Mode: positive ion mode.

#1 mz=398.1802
204.175	100	C14H22N+ loss of C5H6O8
259.133	47	C16H19O3+ loss of C3H9NO5
287.127	66	C17H19O4+ loss of C2H9NO4
305.138	78	C17H21O5+ loss of C2H7NO3
319.153	66	C18H23O5+ loss of CH5NO3
333.133	56
337.163	49
347.148	66
351.143	58	C18H23O7+ loss of CH5NO
365.159	98
Assignment: Ion formula probably C19H28NO8+. Observed at 6.5 min.

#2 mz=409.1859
157.102	61	C12H13+
239.108	60
271.133	74	C17H19O3+ loss of C4H10O5
285.149	75	C18H21O3+ loss of C3H8O5
313.144	94	C19H21O4+ loss of C2H8O4
331.154	98	C19H23O5+ loss of C2H6O3
345.171	72	C20H25O5+ loss of CH2O2 + H2O
359.150	66	C20H23O6+ loss of CH6O2
391.173	99
409.187	100	precursor
Assignment: Likely formula C21H28O8 ([M+H]+, ion C21H29O8+). Observed at 7.0 min.

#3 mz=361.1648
173.096	21	C12H13O+ loss of C8H12O5
241.123	24	C16H17O2+ loss of C4H8O4
255.138	25	C17H19O2+ loss of C3H6O4
269.154	26	C18H21O2+ loss of C2H4O4
283.133	22	C18H19O3+ loss of C2H6O3
301.144	21	C18H21O4+ loss of C2H4O2
315.159	32	C19H23O4+ loss of CH2O2
343.154	43	C20H23O5+ loss of H2O
343.191	28
361.164	100	precursor
Assignment: Likely formula C20H24O6 ([M+H]+, ion C20H25O6+). Observed at 7.4 min.

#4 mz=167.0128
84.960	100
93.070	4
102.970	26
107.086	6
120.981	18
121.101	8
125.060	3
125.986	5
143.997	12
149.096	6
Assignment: Likely inorganic or metal-containing ion. Observed at 7.7 min.

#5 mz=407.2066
107.086	69	C8H11+
171.117	57	C13H15+
255.138	58	C17H19O2+ loss of C5H12O5
269.154	68	C18H21O2+ loss of C4H10O5
297.149	60	C19H21O3+ loss of C3H10O4
311.164	67	C20H23O3+ loss of C2H8O4
315.159	59	C19H23O4+ loss of C3H8O3
329.176	72	C20H25O4+ loss of C2H6O3
389.199	94
407.209	100	precursor
Assignment: Ion formula probably C22H31O7+. Observed at 7.9 min.

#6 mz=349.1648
150.055	100
157.101	42	C12H13+ loss of C7H12O6
229.122	42	C15H17O2+ loss of C4H8O4
243.138	45	C16H19O2+ loss of C3H6O4
271.134	47	C17H19O3+ loss of C2H6O3
285.150	53	C18H21O3+ loss of CH2O2 + H2O
303.160	47	C18H23O4+ loss of CH2O2
331.154	61	C19H23O5+ loss of H2O
331.191	50
349.165	84	precursor
Assignment: Likely formula C19H24O6 ([M+H]+, ion C19H25O6+). Observed at 6.8 min.

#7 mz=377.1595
211.113	22
225.127	23	C16H17O+ loss of C4H8O6
299.128	24	C18H19O4+ loss of C2H6O3
313.180	23
317.139	23	C18H21O5+ loss of C2H4O2
331.155	26	C19H23O5+ loss of CH2O2
359.151	27
359.186	28
359.233	56
377.159	100	precursor
Assignment: The ion is C20H25O7+. Observed at 6.6 min.

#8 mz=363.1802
187.112	38	C13H15O+ loss of C7H12O5
257.154	45	C17H21O2+ loss of C3H6O4
271.134	42	C17H19O3+ loss of C3H8O3
285.149	70	C18H21O3+ loss of C2H6O3
299.165	42	C19H23O3+ loss of CH2O2 + H2O
303.160	38
317.175	41	C19H25O4+ loss of CH2O2
322.030	78
345.170	62	C20H25O5+ loss of H2O
363.180	100	precursor
Assignment: Likely formula C20H26O6 ([M+H]+, ion C20H27O6+). Observed at 7.6 min.

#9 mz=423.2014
123.081	81	C8H11O+
211.112	83	C15H15O+
215.107	87	C14H15O2+
229.122	83	C15H17O2+ loss of C7H14O6
267.137	92
285.149	91	C18H21O3+ loss of C4H10O5
327.159	99	C20H23O4+ loss of C2H8O4
345.170	88	C20H25O5+ loss of C2H6O3
373.164	81	C21H25O6+ loss of CH6O2
405.190	100
Assignment: Likely formula C22H30O8 ([M+H]+, ion C22H31O8+). Observed at 7.2 min.

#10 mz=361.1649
157.100	27	C12H13+
255.139	35	C17H19O2+ loss of C3H6O4
269.154	39	C18H21O2+ loss of C2H4O4
283.134	40	C18H19O3+ loss of C2H6O3
283.169	31	C19H23O2+ loss of CH2O4
301.144	35	C18H21O4+ loss of C2H4O2
315.160	29	C19H23O4+ loss of CH2O2
343.154	34	C20H23O5+ loss of H2O
343.191	42
361.163	100	precursor
Assignment: Likely formula C20H24O6 ([M+H]+, ion C20H25O6+). Observed at 7.8 min.

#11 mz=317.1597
97.065	21	C6H9O+
123.044	11	C7H7O2+ loss of C8H18O5
141.055	100	C7H9O3+ loss of C8H16O4
159.065	36	C7H11O4+ loss of C8H14O3
187.060	83	C8H11O5+ loss of C7H14O2
197.117	19	C11H17O3+ loss of C4H8O4
239.126	14
243.123	93	C12H19O5+ loss of C3H6O2
257.138	32
285.132	17
Assignment: Likely formula C15H24O7 ([M+H]+, ion C15H25O7+). Observed at 7.7 min.

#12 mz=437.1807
95.049	33	C6H7O+
109.065	25	C7H9O+
119.086	24	C9H11+
161.096	24	C11H13O+
313.143	25	C19H21O4+ loss of C3H8O5
341.138	27	C20H21O5+ loss of C2H8O4
359.147	32
373.165	24	C21H25O6+ loss of CH2O2 + H2O
401.202	25
437.180	100	precursor
Assignment: Likely formula C22H28O9 ([M+H]+, ion C22H29O9+). Observed at 6.8 min.

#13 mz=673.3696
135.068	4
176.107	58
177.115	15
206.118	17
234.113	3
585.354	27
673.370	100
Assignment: Formula candidates: C36H53N2O10+ 0.29. Observed at 6.9 min.

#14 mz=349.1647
157.101	39	C12H13+ loss of C7H12O6
183.118	43	C14H15+ loss of C5H10O6
211.112	41	C15H15O+ loss of C4H10O5
243.138	41	C16H19O2+ loss of C3H6O4
257.154	41	C17H21O2+ loss of C2H4O4
271.133	52	C17H19O3+ loss of C2H6O3
303.159	42	C18H23O4+ loss of CH2O2
331.154	58	C19H23O5+ loss of H2O
331.191	74
349.164	100	precursor
Assignment: The ion is C19H25O6+. Observed at 7.8 min.
Chance of each structure for C19H24O6 [M+H]+: 2,3-dihydro,2-hydroxypodolide, CC(C)C1OC(=O)C=C2C3(C)CC(O)CC4(C)C(=O)OC(C43)C3OC213: 0.04 | Wortmannine A, COCC1OC(=O)CC2C(=O)C3=C(C(O)CC4(C)C(=O)CCC34)C12C: 0.04 | COC(=O)C1C2C3(CCC(O)C2(C)C(=O)O3)C2CCC3CC12CC3=O: 0.03 | none of these: 0.89

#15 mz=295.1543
133.101	43	C10H13+ loss of C6H10O5
175.112	47	C12H15O+ loss of C4H8O4
189.128	52	C13H17O+ loss of C3H6O4
203.107	61	C13H15O2+ loss of C3H8O3
217.123	100	C14H17O2+ loss of C2H6O3
235.132	76	C14H19O3+ loss of C2H4O2
249.148	46	C15H21O3+ loss of CH2O2
263.128	77	C15H19O4+ loss of CH4O
277.144	51	C16H21O4+ loss of H2O
295.152	70	precursor
Assignment: Likely formula C16H22O5 ([M+H]+, ion C16H23O5+). Observed at 7.6 min.

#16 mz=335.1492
215.107	48	C14H15O2+ loss of C4H8O4
229.123	50	C15H17O2+ loss of C3H6O4
243.139	48	C16H19O2+ loss of C2H4O4
271.169	57
275.128	46	C16H19O4+ loss of C2H4O2
289.144	45	C17H21O4+ loss of CH2O2
289.180	52
317.139	49	C18H21O5+ loss of H2O
317.175	80
335.149	100	precursor
Assignment: The ion is C18H23O6+. Observed at 6.8 min.

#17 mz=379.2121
173.096	69	C12H13O+
213.128	77	C15H17O+ loss of C6H14O5
241.123	88
255.138	87
259.133	78	C16H19O3+ loss of C5H12O3
269.155	71	C18H21O2+ loss of C3H10O4
273.149	69	C17H21O3+ loss of C4H10O3
301.144	100	C18H21O4+ loss of C3H10O2
319.155	75	C18H23O5+ loss of C3H8O
329.175	76	C20H25O4+ loss of CH6O2
Assignment: Likely formula C21H30O6 ([M+H]+, ion C21H31O6+). Observed at 7.9 min.

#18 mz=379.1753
171.117	36	C13H15+
241.123	39	C16H17O2+ loss of C4H10O5
255.138	40	C17H19O2+ loss of C3H8O5
259.133	32	C16H19O3+ loss of C4H8O4
283.133	36	C18H19O3+ loss of C2H8O4
301.144	59	C18H21O4+ loss of C2H6O3
333.170	35	C19H25O5+ loss of CH2O2
361.165	38	C20H25O6+ loss of H2O
361.203	39
379.174	100	precursor
Assignment: Likely formula C20H26O7 ([M+H]+, ion C20H27O7+). Observed at 7.4 min.

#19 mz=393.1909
255.139	58	C17H19O2+ loss of C4H10O5
297.149	54	C19H21O3+ loss of C2H8O4
301.144	50	C18H21O4+ loss of C3H8O3
315.159	69	C19H23O4+ loss of C2H6O3
329.175	50	C20H25O4+ loss of CH2O2 + H2O
343.155	50	C20H23O5+ loss of CH6O2
347.186	49	C20H27O5+ loss of CH2O2
357.170	53	C21H25O5+ loss of 2 H2O
375.182	100
393.193	95	precursor
Assignment: Likely formula C21H28O7 ([M+H]+, ion C21H29O7+). Observed at 6.8 min.

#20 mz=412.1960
299.128	51	C18H19O4+ loss of C2H11NO4
317.139	74	C18H21O5+ loss of C2H9NO3
331.154	48	C19H23O5+ loss of CH7NO3
345.133	58	C19H21O6+ loss of CH9NO2
349.164	49	C19H25O6+ loss of CH5NO2
359.186	47
363.144	54	C19H23O7+ loss of CH7NO
377.157	100
377.203	58
395.167	82
Assignment: Likely formula C20H26O8 ([M+NH4]+, ion C20H30NO8+). Observed at 6.9 min.

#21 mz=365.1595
171.117	48	C13H15+ loss of C6H10O7
199.112	43	C14H15O+ loss of C5H10O6
241.122	47	C16H17O2+ loss of C3H8O5
245.117	45	C15H17O3+ loss of C4H8O4
259.133	48	C16H19O3+ loss of C3H6O4
287.128	53	C17H19O4+ loss of C2H6O3
301.144	51	C18H21O4+ loss of CH2O2 + H2O
347.149	49	C19H23O6+ loss of H2O
347.186	52
365.159	100	precursor
Assignment: Likely formula C19H24O7 ([M+H]+, ion C19H25O7+). Observed at 6.8 min.

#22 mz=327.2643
81.070	6	C6H9+
88.112	7	C5H14N+
98.097	48	C6H12N+
110.060	5	C6H8NO+
170.154	48	C10H20NO+ loss of C8H15NO2
189.091	4
198.149	100	C11H20NO2+ loss of C7H15NO
208.134	8
212.165	5	C12H22NO2+ loss of C6H13NO
240.160	5	C13H22NO3+ loss of C5H13N
Assignment: Likely formula C18H34N2O3 ([M+H]+, ion C18H35N2O3+). Observed at 7.4 min.

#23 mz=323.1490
157.101	55	C12H13+ loss of C5H10O6
199.112	60	C14H15O+ loss of C3H8O5
203.106	58	C13H15O2+ loss of C4H8O4
217.122	78	C14H17O2+ loss of C3H6O4
245.117	95	C15H17O3+ loss of C2H6O3
263.128	61	C15H19O4+ loss of C2H4O2
287.165	58
305.139	68	C17H21O5+ loss of H2O
305.175	69
323.149	100	precursor
Assignment: Likely formula C17H22O6 ([M+H]+, ion C17H23O6+). Observed at 6.8 min.

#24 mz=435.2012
119.085	93	C9H11+
135.080	86	C9H11O+
173.096	82	C12H13O+
213.091	81	C14H13O2+
251.144	81	C18H19O+ loss of C5H12O7
283.134	83	C18H19O3+ loss of C5H12O5
311.165	83	C20H23O3+ loss of C3H8O5
339.160	84	C21H23O4+ loss of C2H8O4
371.186	92	C22H27O5+ loss of CH2O2 + H2O
417.195	100
Assignment: Ion formula probably C23H31O8+. Observed at 6.9 min.

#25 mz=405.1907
119.085	75	C9H11+
157.101	84	C12H13+
199.112	74	C14H15O+
283.169	78	C19H23O2+ loss of C3H6O5
297.149	74	C19H21O3+ loss of C3H8O4
311.164	81	C20H23O3+ loss of C2H6O4
329.145	84
329.176	95
343.191	74	C21H27O4+ loss of CH2O3
389.198	100
Assignment: Likely formula C22H28O7 ([M+H]+, ion C22H29O7+). Observed at 7.8 min.

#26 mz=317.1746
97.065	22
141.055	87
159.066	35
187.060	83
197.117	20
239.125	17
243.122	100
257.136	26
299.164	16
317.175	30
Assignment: The ion is C19H25O4+. Observed at 7.8 min.

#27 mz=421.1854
107.086	20	C8H11+
109.065	23	C7H9O+
145.101	20	C11H13+
157.102	20	C12H13+
255.138	21	C17H19O2+ loss of C5H10O6
297.149	23	C19H21O3+ loss of C3H8O5
325.144	24	C20H21O4+ loss of C2H8O4
343.154	22	C20H23O5+ loss of C2H6O3
403.168	23
421.185	100	precursor
Assignment: Ion formula probably C22H29O8+. Observed at 7.8 min.

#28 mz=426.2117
299.128	50	C18H19O4+ loss of C3H13NO4
313.144	62	C19H21O4+ loss of C2H11NO4
331.154	85	C19H23O5+ loss of C2H9NO3
345.170	53	C20H25O5+ loss of CH7NO3
349.165	49	C19H25O6+ loss of C2H7NO2
359.149	69	C20H23O6+ loss of CH9NO2
373.161	50
377.159	72	C20H25O7+ loss of CH7NO
391.171	100
409.184	54
Assignment: Likely formula C21H28O8 ([M+NH4]+, ion C21H32NO8+). Observed at 7.6 min.

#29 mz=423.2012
105.070	79	C8H9+
107.086	79	C8H11+
133.101	78	C10H13+
161.097	80	C11H13O+
173.097	75	C12H13O+
227.107	75	C15H15O2+ loss of C7H16O6
267.139	77
285.149	75	C18H21O3+ loss of C4H10O5
345.170	96	C20H25O5+ loss of C2H6O3
405.191	100	C22H29O7+ loss of H2O
Assignment: Likely formula C22H30O8 ([M+H]+, ion C22H31O8+). Observed at 7.6 min.

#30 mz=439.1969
95.049	67	C6H7O+
107.086	71	C8H11+
109.065	73	C7H9O+
241.122	69	C16H17O2+ loss of C6H14O7
283.133	77
301.144	72	C18H21O4+ loss of C4H10O5
315.159	68	C19H23O4+ loss of C3H8O5
329.139	76	C19H21O5+ loss of C3H10O4
343.155	100	C20H23O5+ loss of C2H8O4
403.171	75
Assignment: Ion formula probably C22H31O9+. Observed at 6.7 min.

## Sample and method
Source given for the study: environmental samples
Acquired on: Q Exactive
Sample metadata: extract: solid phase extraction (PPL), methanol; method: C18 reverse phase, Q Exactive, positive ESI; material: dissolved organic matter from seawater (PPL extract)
Project: Lab ETNP 2017 and 2018
